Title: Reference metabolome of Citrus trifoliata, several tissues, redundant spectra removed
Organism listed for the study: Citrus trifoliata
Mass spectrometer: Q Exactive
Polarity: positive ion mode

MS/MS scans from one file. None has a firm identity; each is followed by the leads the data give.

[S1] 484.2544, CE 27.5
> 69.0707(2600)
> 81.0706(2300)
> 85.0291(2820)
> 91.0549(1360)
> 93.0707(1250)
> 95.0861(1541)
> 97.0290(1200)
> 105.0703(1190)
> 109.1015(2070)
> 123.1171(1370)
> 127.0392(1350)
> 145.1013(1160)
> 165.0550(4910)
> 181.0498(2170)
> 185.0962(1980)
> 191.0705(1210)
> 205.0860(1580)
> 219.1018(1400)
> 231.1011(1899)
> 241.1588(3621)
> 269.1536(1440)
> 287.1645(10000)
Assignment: Likely CC(C)=CCc1cc(OC2OC(CO)C(O)C(O)C2O)cc(CC=C(C)C)c1C(O)C(=O)O or a close isomer (C24H34O9, [M+NH4]+).
Peaks: 287.1645 C18H23O3+; 241.1588 C17H21O+; 231.1011 C14H15O3+; 219.1018 C13H15O3+; 205.0860 C12H13O3+; 191.0705 C11H11O3+; 185.0962 C13H13O+; 181.0498 C9H9O4+; 165.0550 C9H9O3+; 145.1013 C11H13+; 127.0392 C6H7O3+; 123.1171 C9H15+; 109.1015 C8H13+; 105.0703 C8H9+; 97.0290 C5H5O2+; 95.0861 C7H11+; 93.0707 C7H9+; 91.0549 C7H7+; 85.0291 C4H5O2+; 81.0706 C6H9+; 69.0707 C5H9+
Structure candidates for C24H34O9 [M+NH4]+, most likely first: 0.76 CC(C)=CCc1cc(OC2OC(CO)C(O)C(O)C2O)cc(CC=C(C)C)c1C(O)C(=O)O; 0.24 not listed

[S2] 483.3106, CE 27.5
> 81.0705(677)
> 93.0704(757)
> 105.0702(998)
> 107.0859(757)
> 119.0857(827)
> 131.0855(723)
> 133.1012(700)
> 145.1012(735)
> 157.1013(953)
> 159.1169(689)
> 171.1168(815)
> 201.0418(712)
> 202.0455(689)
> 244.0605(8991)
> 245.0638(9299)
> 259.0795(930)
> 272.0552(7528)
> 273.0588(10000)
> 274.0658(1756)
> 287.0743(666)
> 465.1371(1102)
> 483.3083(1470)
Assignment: Fragments with one fitting formula: 171.1168 C13H15+, 159.1169 C12H15+, 157.1013 C12H13+, 145.1012 C11H13+, 133.1012 C10H13+, 131.0855 C10H11+, 119.0857 C9H11+, 107.0859 C8H11+, 105.0702 C8H9+, 93.0704 C7H9+.

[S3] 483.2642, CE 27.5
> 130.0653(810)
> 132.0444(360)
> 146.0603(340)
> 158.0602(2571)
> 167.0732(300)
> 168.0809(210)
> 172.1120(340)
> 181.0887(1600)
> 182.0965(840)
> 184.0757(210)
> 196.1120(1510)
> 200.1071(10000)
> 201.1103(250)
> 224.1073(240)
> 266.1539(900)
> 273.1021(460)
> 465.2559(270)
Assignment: Candidate ion formulas, none certain: C31H35N2O3+ (91% of fragment height). If right, neutral C31H34N2O3, [M+H]+. If C31H35N2O3+: main product ions: 273.1021 C18H13N2O+, 266.1539 C18H20NO+, 200.1071 C13H14NO+, 196.1120 C14H14N+, 182.0965 C13H12N+, 158.0602 C10H8NO+, 130.0653 C9H8N+.

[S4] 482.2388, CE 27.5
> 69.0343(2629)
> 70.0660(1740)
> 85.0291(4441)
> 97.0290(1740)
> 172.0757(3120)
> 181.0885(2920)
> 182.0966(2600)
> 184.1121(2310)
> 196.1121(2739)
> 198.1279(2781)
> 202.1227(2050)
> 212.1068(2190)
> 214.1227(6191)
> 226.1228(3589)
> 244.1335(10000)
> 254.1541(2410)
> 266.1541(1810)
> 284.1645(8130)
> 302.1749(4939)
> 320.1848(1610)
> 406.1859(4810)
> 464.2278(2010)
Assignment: Ion C24H36NO9+, likely [M+H]+ of C24H35NO9; structure open.
Peaks: 464.2278 C24H34NO8+ (loss of H2O); 406.1859 C21H28NO7+ (loss of C3H8O2); 302.1749 C18H24NO3+; 284.1645 C18H22NO2+; 254.1541 C17H20NO+; 244.1335 C15H18NO2+; 226.1228 C15H16NO+; 214.1227 C14H16NO+; 212.1068 C14H14NO+; 202.1227 C13H16NO+; 198.1279 C14H16N+; 196.1121 C14H14N+; 184.1121 C13H14N+; 182.0966 C13H12N+; 181.0885 C13H11N+•; 172.0757 C11H10NO+; 97.0290 C5H5O2+; 85.0291 C4H5O2+; 70.0660 C4H8N+; 69.0343 C4H5O+

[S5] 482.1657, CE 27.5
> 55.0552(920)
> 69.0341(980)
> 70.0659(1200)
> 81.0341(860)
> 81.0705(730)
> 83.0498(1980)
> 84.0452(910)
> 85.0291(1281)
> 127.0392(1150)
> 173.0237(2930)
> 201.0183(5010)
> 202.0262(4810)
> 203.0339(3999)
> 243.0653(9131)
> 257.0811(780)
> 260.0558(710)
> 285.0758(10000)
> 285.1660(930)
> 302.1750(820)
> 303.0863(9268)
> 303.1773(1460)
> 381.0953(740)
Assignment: Candidate ion formulas, none certain: C22H28NO11+ (66% of fragment height). If C22H28NO11+: assigned ions: 303.0863 C16H15O6+, 302.1750 C18H24NO3+, 285.0758 C16H13O5+, 260.0558 C13H10NO5+, 257.0811 C15H13O4+, 243.0653 C14H11O4+, 203.0339 C11H7O4+, 127.0392 C6H7O3+, 85.0291 C4H5O2+, 83.0498 C5H7O+, 81.0705 C6H9+, 81.0341 C5H5O+, 69.0341 C4H5O+, 55.0552 C4H7+.

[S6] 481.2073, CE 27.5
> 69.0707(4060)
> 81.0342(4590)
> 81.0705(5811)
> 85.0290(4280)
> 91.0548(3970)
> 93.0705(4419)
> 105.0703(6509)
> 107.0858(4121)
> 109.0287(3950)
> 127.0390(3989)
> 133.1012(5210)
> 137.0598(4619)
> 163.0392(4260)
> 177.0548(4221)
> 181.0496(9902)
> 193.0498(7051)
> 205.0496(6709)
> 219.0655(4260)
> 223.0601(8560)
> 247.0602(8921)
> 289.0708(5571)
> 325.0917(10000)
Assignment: Ion formula probably C24H33O10+.
Peaks: 325.0917 C15H17O8+; 289.0708 C15H13O6+; 247.0602 C13H11O5+; 223.0601 C11H11O5+; 219.0655 C12H11O4+; 205.0496 C11H9O4+; 193.0498 C10H9O4+; 181.0496 C9H9O4+; 177.0548 C10H9O3+; 163.0392 C9H7O3+; 137.0598 C8H9O2+; 133.1012 C10H13+; 127.0390 C6H7O3+; 109.0287 C6H5O2+; 107.0858 C8H11+; 105.0703 C8H9+; 93.0705 C7H9+; 91.0548 C7H7+; 85.0290 C4H5O2+; 81.0705 C6H9+; 81.0342 C5H5O+; 69.0707 C5H9+

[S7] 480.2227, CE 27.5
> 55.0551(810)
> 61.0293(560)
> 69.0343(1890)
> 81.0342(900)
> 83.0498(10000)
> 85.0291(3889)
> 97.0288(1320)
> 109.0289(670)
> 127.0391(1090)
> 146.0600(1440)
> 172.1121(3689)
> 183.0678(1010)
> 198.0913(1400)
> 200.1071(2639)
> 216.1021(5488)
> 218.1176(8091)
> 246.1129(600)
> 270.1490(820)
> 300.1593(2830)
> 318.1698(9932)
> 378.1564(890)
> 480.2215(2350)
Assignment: Ion C24H34NO9+, likely [M+H]+ of C24H33NO9; structure open.
Peaks: 480.2215 C24H34NO9+ precursor; 378.1564 C19H24NO7+; 318.1698 C18H24NO4+; 300.1593 C18H22NO3+; 270.1490 C17H20NO2+; 246.1129 C14H16NO3+; 218.1176 C13H16NO2+; 216.1021 C13H14NO2+; 200.1071 C13H14NO+; 198.0913 C13H12NO+; 183.0678 C12H9NO+•; 172.1121 C12H14N+; 146.0600 C9H8NO+; 127.0391 C6H7O3+; 109.0289 C6H5O2+; 97.0288 C5H5O2+; 85.0291 C4H5O2+; 83.0498 C5H7O+; 81.0342 C5H5O+; 69.0343 C4H5O+; 61.0293 C2H5O2+; 55.0551 C4H7+

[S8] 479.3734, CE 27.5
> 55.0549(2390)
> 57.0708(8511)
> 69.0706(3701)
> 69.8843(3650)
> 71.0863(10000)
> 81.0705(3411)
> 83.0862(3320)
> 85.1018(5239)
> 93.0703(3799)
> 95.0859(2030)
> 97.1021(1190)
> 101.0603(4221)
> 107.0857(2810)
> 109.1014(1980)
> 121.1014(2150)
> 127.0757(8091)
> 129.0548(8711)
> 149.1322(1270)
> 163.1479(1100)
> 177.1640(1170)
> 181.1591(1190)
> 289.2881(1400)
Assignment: Fragments with one fitting formula: 163.1479 C12H19+, 149.1322 C11H17+, 129.0548 C6H9O3+, 127.0757 C7H11O2+, 121.1014 C9H13+, 109.1014 C8H13+, 107.0857 C8H11+, 101.0603 C5H9O2+, 95.0859 C7H11+, 93.0703 C7H9+.

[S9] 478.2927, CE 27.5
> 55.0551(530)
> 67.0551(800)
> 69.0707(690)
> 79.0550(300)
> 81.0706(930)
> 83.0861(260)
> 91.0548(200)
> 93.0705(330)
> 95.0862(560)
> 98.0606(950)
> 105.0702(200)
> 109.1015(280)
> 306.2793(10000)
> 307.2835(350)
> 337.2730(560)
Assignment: Likely GP-NAE 18:2, CCCCCC=CCC=CCCCCCCCC(=O)NCCOP(=O)(O)OCC(O)CO or a close isomer (C23H44NO7P, [M+H]+). Likely class: Glycerophospholipids.
Peaks: 306.2793 C20H36NO+; 98.0606 C5H8NO+; 95.0862 C7H11+; 81.0706 C6H9+; 69.0707 C5H9+; 67.0551 C5H7+; 55.0551 C4H7+
Structure candidates for C23H44NO7P [M+H]+, most likely first: 0.73 GP-NAE 18:2, CCCCCC=CCC=CCCCCCCCC(=O)NCCOP(=O)(O)OCC(O)CO; 0.27 not listed

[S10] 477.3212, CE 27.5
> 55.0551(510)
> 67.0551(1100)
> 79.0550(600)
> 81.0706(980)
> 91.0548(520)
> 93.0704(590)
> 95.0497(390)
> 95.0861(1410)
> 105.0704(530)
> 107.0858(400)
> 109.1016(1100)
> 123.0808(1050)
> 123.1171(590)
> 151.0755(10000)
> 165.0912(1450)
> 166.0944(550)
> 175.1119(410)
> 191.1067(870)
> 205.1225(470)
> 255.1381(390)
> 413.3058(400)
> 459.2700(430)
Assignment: Ion C28H45O6+, likely [M+H]+ of C28H44O6; structure open. Likely class: Prenol lipids.
Peaks: 413.3058 C27H41O3+ (loss of CH2O2 + H2O); 205.1225 C13H17O2+; 191.1067 C12H15O2+; 175.1119 C12H15O+; 165.0912 C10H13O2+; 151.0755 C9H11O2+; 123.1171 C9H15+; 123.0808 C8H11O+; 109.1016 C8H13+; 107.0858 C8H11+; 105.0704 C8H9+; 95.0861 C7H11+; 93.0704 C7H9+; 91.0548 C7H7+; 81.0706 C6H9+; 79.0550 C6H7+; 67.0551 C5H7+; 55.0551 C4H7+

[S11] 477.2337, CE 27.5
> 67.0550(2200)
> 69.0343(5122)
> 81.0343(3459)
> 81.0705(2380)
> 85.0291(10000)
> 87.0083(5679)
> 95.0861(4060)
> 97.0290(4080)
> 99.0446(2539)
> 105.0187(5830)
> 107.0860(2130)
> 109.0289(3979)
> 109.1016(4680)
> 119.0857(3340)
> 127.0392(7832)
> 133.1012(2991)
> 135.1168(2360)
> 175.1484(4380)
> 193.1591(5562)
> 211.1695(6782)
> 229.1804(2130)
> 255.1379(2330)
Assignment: Fragments with one fitting formula: 135.1168 C10H15+, 133.1012 C10H13+, 127.0392 C6H7O3+, 119.0857 C9H11+, 109.1016 C8H13+, 109.0289 C6H5O2+, 107.0860 C8H11+, 105.0187 C3H5O4+, 99.0446 C5H7O2+, 97.0290 C5H5O2+, 95.0861 C7H11+.

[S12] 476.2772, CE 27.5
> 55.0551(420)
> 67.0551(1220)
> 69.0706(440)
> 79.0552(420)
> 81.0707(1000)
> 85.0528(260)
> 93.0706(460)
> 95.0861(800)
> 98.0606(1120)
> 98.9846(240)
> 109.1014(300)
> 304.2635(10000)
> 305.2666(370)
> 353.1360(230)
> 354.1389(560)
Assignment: Likely GP-NAE 18:3, CCC=CCC=CCC=CCCCCCCCC(=O)NCCOP(=O)(O)OCC(O)CO or a close isomer (C23H42NO7P, [M+H]+). Likely class: Glycerophospholipids.
Peaks: 304.2635 C20H34NO+; 98.0606 C5H8NO+; 95.0861 C7H11+; 93.0706 C7H9+; 81.0707 C6H9+; 79.0552 C6H7+; 69.0706 C5H9+; 67.0551 C5H7+; 55.0551 C4H7+
Structure candidates for C23H42NO7P [M+H]+, most likely first: 0.71 GP-NAE 18:3, CCC=CCC=CCC=CCCCCCCCC(=O)NCCOP(=O)(O)OCC(O)CO; 0.29 not listed

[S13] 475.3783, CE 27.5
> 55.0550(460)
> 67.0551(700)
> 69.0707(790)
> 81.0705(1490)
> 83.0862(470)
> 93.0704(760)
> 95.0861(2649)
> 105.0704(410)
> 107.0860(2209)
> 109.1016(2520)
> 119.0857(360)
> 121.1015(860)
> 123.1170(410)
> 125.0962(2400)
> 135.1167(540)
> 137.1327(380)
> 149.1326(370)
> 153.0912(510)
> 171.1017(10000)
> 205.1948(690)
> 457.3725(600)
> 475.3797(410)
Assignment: Ion C30H51O4+, likely [M+H]+ of C30H50O4; structure open.
Peaks: 475.3797 C30H51O4+ precursor; 205.1948 C15H25+; 171.1017 C9H15O3+; 153.0912 C9H13O2+; 135.1167 C10H15+; 125.0962 C8H13O+; 123.1170 C9H15+; 121.1015 C9H13+; 109.1016 C8H13+; 107.0860 C8H11+; 105.0704 C8H9+; 95.0861 C7H11+; 93.0704 C7H9+; 83.0862 C6H11+; 81.0705 C6H9+; 69.0707 C5H9+; 67.0551 C5H7+; 55.0550 C4H7+

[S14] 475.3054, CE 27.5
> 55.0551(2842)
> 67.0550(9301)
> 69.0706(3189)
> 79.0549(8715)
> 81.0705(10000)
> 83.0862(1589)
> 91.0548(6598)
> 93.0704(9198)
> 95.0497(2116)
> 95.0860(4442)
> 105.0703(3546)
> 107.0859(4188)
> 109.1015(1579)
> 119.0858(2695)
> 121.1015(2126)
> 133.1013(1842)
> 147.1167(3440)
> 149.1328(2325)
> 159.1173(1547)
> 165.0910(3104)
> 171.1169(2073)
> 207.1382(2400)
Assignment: Fragments with one fitting formula: 171.1169 C13H15+, 159.1173 C12H15+, 149.1328 C11H17+, 147.1167 C11H15+, 133.1013 C10H13+, 121.1015 C9H13+, 119.0858 C9H11+, 109.1015 C8H13+, 107.0859 C8H11+, 105.0703 C8H9+, 95.0860 C7H11+, 95.0497 C6H7O+, 93.0704 C7H9+, 91.0548 C7H7+.

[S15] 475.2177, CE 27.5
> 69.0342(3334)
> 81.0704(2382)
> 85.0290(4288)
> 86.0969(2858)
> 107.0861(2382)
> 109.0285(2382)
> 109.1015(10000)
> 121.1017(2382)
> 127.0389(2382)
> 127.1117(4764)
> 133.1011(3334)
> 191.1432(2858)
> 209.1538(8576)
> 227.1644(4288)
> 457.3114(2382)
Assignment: Fragments with one fitting formula: 133.1011 C10H13+, 127.1117 C8H15O+, 127.0389 C6H7O3+, 121.1017 C9H13+, 109.1015 C8H13+, 109.0285 C6H5O2+, 107.0861 C8H11+, 86.0969 C5H12N+, 85.0290 C4H5O2+, 81.0704 C6H9+.
